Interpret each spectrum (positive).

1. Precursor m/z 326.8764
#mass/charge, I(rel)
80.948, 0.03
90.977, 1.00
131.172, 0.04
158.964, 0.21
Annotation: Likely inorganic or metal-containing ion. (p = 0.80). RT = 3.2 min

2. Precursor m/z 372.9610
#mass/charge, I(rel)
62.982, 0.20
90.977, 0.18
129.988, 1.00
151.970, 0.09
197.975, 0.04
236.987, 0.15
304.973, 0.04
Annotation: Likely inorganic or metal-containing ion. (p = 0.80). RT = 3.2 min

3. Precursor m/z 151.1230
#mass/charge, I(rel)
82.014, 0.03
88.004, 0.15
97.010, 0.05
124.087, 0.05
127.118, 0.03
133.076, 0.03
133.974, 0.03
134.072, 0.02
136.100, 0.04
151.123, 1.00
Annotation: Tentative composition C9H15N2+. RT = 3.2 min

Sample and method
MS platform: Q Exactive
Sample: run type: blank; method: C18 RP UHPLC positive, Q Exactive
Project: Neurogerm Core buffer-stored samples.
Accession: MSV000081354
